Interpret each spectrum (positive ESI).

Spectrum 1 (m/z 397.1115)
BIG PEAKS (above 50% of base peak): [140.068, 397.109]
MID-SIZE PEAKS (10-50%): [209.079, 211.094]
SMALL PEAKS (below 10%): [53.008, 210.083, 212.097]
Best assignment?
Ion formula probably C16H22NaO10+. A better scan would help confirm this. Retention time: 0.8 min.

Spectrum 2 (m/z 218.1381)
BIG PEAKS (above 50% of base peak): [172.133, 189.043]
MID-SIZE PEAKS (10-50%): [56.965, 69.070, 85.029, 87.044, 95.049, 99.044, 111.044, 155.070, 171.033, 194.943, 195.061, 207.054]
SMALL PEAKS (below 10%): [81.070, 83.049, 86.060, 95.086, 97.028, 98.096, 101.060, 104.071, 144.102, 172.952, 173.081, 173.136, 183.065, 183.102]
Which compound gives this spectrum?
Ion formula C10H20NO4+; adduct and structure open. Retention time: 0.8 min.

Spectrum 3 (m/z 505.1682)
BIG PEAKS (above 50% of base peak): [505.169 [C23H30NaO11+ precursor]]
MID-SIZE PEAKS (10-50%): [140.068, 175.037 [C8H8NaO3+]]
SMALL PEAKS (below 10%): [83.919, 89.861, 118.072, 122.046, 185.044 [C8H9O5+], 208.097, 309.093, 315.117]
Identity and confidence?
Likely formula C23H30O11 ([M+Na]+, ion C23H30NaO11+). A better scan would help confirm this. Retention time: 0.9 min.
Structure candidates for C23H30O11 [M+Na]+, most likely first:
12% COc1cc(C(CO)C(O)c2ccc(OC3OC(CO)C(O)C(O)C3O)c(OC)c2)ccc1O
88% other

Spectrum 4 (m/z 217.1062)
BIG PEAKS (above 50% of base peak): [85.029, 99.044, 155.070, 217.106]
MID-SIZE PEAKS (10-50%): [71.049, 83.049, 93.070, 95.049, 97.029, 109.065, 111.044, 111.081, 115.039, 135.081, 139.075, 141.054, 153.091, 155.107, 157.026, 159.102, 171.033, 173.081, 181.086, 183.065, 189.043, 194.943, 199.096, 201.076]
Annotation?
Ion formula probably C9H14N4NaO+. A better scan would help confirm this. Retention time: 0.8 min.

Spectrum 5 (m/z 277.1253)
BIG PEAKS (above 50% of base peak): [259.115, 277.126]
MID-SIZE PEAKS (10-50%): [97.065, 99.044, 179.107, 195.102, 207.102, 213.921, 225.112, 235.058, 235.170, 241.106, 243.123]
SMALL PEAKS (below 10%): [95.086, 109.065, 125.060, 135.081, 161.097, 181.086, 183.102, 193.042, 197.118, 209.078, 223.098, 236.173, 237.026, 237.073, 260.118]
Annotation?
Ion formula probably C10H22NaO7+. A better scan would help confirm this. Retention time: 0.9 min.

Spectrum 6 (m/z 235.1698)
BIG PEAKS (above 50% of base peak): [155.107 [C9H15O2+ loss of C6H8], 189.043, 199.097, 235.170 [C15H23O2+ precursor]]
MID-SIZE PEAKS (10-50%): [57.070 [C4H9+], 93.070 [C7H9+], 95.049 [C6H7O+], 95.086 [C7H11+], 97.065 [C6H9O+], 99.044 [C5H7O2+], 101.060 [C5H9O2+], 109.065 [C7H9O+], 111.044 [C6H7O2+], 111.080 [C7H11O+], 123.044 [C7H7O2+], 135.080 [C9H11O+], 139.076 [C8H11O2+ loss of C7H12], 153.091 [C9H13O2+ loss of C6H10], 155.070, 163.075 [C10H11O2+ loss of C5H12], 171.033, 173.117, 179.106 [C11H15O2+ loss of C4H8], 181.086, 186.149, 207.054]
SMALL PEAKS (below 10%): [56.965, 141.054]
Identity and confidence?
Likely formula C15H22O2 ([M+H]+, ion C15H23O2+). Retention time: 0.8 min.

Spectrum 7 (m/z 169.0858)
BIG PEAKS (above 50% of base peak): [109.065 [C7H9O+ loss of C2H4O2], 123.080 [C8H11O+ loss of CH2O2], 137.023, 141.055 [C7H9O3+ loss of C2H4], 141.091 [C8H13O2+ loss of CO]]
MID-SIZE PEAKS (10-50%): [81.070 [C6H9+ loss of C3H4O3], 84.960, 95.086 [C7H11+ loss of C2H2O3], 97.065 [C6H9O+ loss of C3H4O2], 99.044 [C5H7O2+ loss of C4H6O], 99.081 [C6H11O+ loss of C3H2O2], 109.029 [C6H5O2+ loss of C3H8O], 111.044 [C6H7O2+ loss of C3H6O], 124.076, 125.060 [C7H9O2+ loss of C2H4O], 127.039 [C6H7O3+ loss of C3H6], 127.075 [C7H11O2+ loss of C2H2O], 151.075 [C9H11O2+ loss of H2O], 169.086 [C9H13O3+ precursor]]
SMALL PEAKS (below 10%): [56.965, 79.054 [C6H7+ loss of C3H6O3], 105.070 [C8H9+ loss of CH2O2 + H2O], 107.086 [C8H11+ loss of CH2O3], 126.031, 128.951, 138.026, 142.094, 151.039]
What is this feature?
Likely formula C9H12O3 ([M+H]+, ion C9H13O3+). Retention time: 0.8 min.
Structure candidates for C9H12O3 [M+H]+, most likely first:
5% Epoxyoxophorone, CC1(C)CC(=O)C2OC2(C)C1=O
5% 8-oxaspiro[4.5]decane-7,9-dione, O=C1CC2(CCCC2)CC(=O)O1
90% other

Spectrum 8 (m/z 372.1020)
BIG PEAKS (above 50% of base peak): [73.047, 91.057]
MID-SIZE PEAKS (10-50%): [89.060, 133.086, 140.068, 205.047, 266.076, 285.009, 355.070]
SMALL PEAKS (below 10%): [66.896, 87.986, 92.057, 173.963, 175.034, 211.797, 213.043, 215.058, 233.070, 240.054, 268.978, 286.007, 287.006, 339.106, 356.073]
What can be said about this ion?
Likely metal adduct ion. Retention time: 0.8 min.

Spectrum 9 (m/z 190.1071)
BIG PEAKS (above 50% of base peak): [115.039 [C5H7O3+ loss of C3H9NO], 167.977]
MID-SIZE PEAKS (10-50%): [56.965, 68.997 [C3HO2+], 69.034 [C4H5O+], 69.070 [C5H9+], 84.960, 85.065 [C5H9O+], 87.044 [C4H7O2+], 95.049 [C6H7O+ loss of C2H9NO3], 97.065 [C6H9O+ loss of C2H7NO3], 107.086, 109.065 [C7H9O+ loss of CH7NO3], 111.044 [C6H7O2+ loss of C2H9NO2], 111.081 [C7H11O+ loss of CH5NO3], 113.059 [C6H9O2+ loss of C2H7NO2], 116.966, 125.060 [C7H9O2+ loss of CH7NO2], 125.096, 127.076 [C7H11O2+ loss of CH5NO2], 137.060 [C8H9O2+ loss of 2 H2O + NH3], 139.982, 143.034, 149.096, 155.070 [C8H11O3+ loss of H2O + NH3], 171.032, 173.081 [C8H13O4+ loss of NH3], 176.059]
What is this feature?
Likely formula C8H12O4 ([M+NH4]+, ion C8H16NO4+). Retention time: 0.8 min.

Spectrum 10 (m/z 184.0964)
BIG PEAKS (above 50% of base peak): [84.960, 98.060 [C5H8NO+ loss of C4H6O2], 113.964]
MID-SIZE PEAKS (10-50%): [79.054 [C6H7+], 85.029 [C4H5O2+ loss of C5H9NO], 85.065 [C5H9O+ loss of C4H5NO2], 87.044 [C4H7O2+ loss of C5H7NO], 93.070 [C7H9+ loss of C2H5NO3], 95.049 [C6H7O+ loss of C3H7NO2], 95.086 [C7H11+ loss of C2H3NO3], 97.065 [C6H9O+ loss of C3H5NO2], 99.044 [C5H7O2+ loss of C4H7NO], 107.086 [C8H11+ loss of CH3NO3], 109.065 [C7H9O+ loss of C2H5NO2], 117.980, 121.065 [C8H9O+ loss of CH5NO2], 123.080 [C8H11O+ loss of CH3NO2], 125.060 [C7H9O2+ loss of C2H5NO], 131.974, 138.091 [C8H12NO+ loss of CH2O2], 139.075 [C8H11O2+ loss of CH3NO], 141.959, 149.060 [C9H9O2+ loss of H2O + NH3], 159.969, 166.086 [C9H12NO2+ loss of H2O], 167.070 [C9H11O3+ loss of NH3], 167.107, 184.096 [C9H14NO3+ precursor]]
Best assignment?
Ion formula C9H14NO3+; adduct and structure open. Retention time: 0.7 min.

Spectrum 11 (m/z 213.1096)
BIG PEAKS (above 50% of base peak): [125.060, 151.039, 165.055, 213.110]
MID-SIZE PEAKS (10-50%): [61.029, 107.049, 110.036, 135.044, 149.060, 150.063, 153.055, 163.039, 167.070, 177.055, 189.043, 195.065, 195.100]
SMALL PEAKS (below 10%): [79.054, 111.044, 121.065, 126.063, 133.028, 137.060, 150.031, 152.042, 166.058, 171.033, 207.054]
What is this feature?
Ion formula probably C9H18NaO4+. This spectrum alone may not be enough to confirm it. Much of the strong signal is not assigned to this ion. Retention time: 0.8 min.

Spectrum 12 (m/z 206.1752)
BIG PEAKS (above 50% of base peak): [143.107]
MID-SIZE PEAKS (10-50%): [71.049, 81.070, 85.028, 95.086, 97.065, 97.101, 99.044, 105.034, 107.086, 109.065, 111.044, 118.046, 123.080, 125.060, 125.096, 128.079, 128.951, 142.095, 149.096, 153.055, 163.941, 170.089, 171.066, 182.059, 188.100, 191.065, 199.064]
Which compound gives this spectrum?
Likely formula C10H20O3 ([M+NH4]+, ion C10H24NO3+). Retention time: 0.9 min.

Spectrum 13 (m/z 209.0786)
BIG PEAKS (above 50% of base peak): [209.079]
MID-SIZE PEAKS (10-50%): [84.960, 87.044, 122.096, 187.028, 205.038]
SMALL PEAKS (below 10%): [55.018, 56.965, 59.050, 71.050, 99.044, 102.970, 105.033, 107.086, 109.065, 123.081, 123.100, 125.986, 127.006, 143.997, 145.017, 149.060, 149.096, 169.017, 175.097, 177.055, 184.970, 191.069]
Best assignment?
Ion formula C9H14NaO4+; adduct and structure open. This ion alone may not settle the call. Retention time: 0.8 min.

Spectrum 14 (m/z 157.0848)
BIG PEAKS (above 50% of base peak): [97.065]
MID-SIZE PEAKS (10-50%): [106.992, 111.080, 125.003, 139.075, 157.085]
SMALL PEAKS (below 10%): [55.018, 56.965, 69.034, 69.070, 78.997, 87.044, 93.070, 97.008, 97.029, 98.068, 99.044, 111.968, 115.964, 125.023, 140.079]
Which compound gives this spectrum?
Precursor loses H2O to 139.075, CH2O2 to 111.080, C2H4O2 to 97.065. Small ions: 55.018 C3H3O+. Retention time: 0.8 min.

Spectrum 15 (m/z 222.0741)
BIG PEAKS (above 50% of base peak): [73.029 [C3H5O2+], 90.977, 204.063 [C9H11NNaO3+ loss of H2O]]
MID-SIZE PEAKS (10-50%): [58.066 [C3H8N+], 69.070 [C5H9+], 81.070 [C6H9+], 84.960, 89.060 [C4H9O2+], 95.049 [C6H7O+], 97.065 [C6H9O+], 99.044 [C5H7O2+], 109.065 [C7H9O+], 119.049 [C8H7O+], 123.081 [C8H11O+ loss of CH2NNaO3], 133.086, 137.060 [C8H9O2+ loss of CH4NNaO2], 139.075 [C8H11O2+ loss of CH2NNaO2], 149.023 [C8H5O3+ loss of CH8NNaO], 163.039 [C9H7O3+ loss of H6NNaO], 163.076, 177.066, 178.123, 186.089, 187.096, 199.997, 203.023, 205.085, 222.076 [C9H13NNaO4+ precursor]]
Identity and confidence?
Likely formula C9H13NO4 ([M+Na]+, ion C9H13NNaO4+). A better scan would help confirm this. Retention time: 0.9 min.

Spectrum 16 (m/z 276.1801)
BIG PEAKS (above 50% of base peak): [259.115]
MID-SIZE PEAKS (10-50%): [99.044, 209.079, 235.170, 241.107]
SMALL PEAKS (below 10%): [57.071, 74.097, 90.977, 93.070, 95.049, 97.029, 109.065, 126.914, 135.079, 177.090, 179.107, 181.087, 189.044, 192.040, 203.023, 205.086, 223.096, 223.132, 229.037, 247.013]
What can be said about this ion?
Ion formula probably C13H26NO5+. This ion alone may not settle the call. Much of the strong signal is not assigned to this ion. Retention time: 0.8 min.

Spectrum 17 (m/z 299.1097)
BIG PEAKS (above 50% of base peak): [299.109 [C12H20NaO7+ precursor]]
MID-SIZE PEAKS (10-50%): [87.044 [C4H7O2+], 89.060 [C4H9O2+], 170.058 [C8H10O4+•]]
SMALL PEAKS (below 10%): [95.049 [C6H7O+], 131.071 [C6H11O3+], 133.086 [C6H13O3+], 143.069 [C7H11O3+], 171.062, 205.755, 213.044, 219.123 [C10H19O5+ loss of C2HNaO2], 237.134, 241.106 [C10H18NaO5+ loss of C2H2O2], 259.049, 275.020, 281.101 [C12H18NaO6+ loss of H2O], 281.135, 283.174]
Best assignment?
Ion formula probably C12H20NaO7+. A better scan would help confirm this. Retention time: 0.9 min.
Structure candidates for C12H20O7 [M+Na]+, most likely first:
21% Triethyl citrate, CCOC(=O)CC(O)(CC(=O)OCC)C(=O)OCC
3% 3R-[3R-(3R-Hydroxybutyryloxy)-butyryloxy)buteric acid, CC(O)CC(=O)OC(C)CC(=O)OC(C)CC(=O)O
76% other

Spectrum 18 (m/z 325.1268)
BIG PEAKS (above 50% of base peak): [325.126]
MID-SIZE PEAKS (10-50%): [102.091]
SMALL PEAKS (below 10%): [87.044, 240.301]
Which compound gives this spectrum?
Ion formula probably C14H22NaO7+. A better scan would help confirm this. Retention time: 0.8 min.

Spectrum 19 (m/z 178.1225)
BIG PEAKS (above 50% of base peak): [178.123 [C11H16NO+ precursor]]
MID-SIZE PEAKS (10-50%): [58.066 [C3H8N+], 91.054 [C7H7+ loss of C4H9NO], 105.033 [C7H5O+ loss of C4H11N], 119.049 [C8H7O+ loss of C3H9N], 128.951, 146.961]
SMALL PEAKS (below 10%): [55.935, 73.029, 88.969, 95.085 [C7H11+ loss of C4H5NO], 97.065 [C6H9O+ loss of C5H7N], 107.950, 109.065 [C7H9O+ loss of C4H7N], 114.971, 120.052, 125.961, 131.001, 135.945, 137.060, 141.091, 143.070, 147.044, 149.012, 153.956, 155.975, 158.961, 161.060]
What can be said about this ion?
Likely formula C11H16NO ([M]+, ion C11H16NO+). Retention time: 0.9 min.
Structure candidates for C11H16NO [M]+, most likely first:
51% trimethyl(phenacyl)azanium, C[N+](C)(C)CC(=O)c1ccccc1
49% other

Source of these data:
Organism: Homo sapiens
MS platform: Q Exactive
This injection: material: arm skin swab; extract: ethanol-water (9:1); time: day 2; method: C18 reverse phase, positive ESI, Q Exactive
Keywords: SEED, untargeted metabolomics, fecal
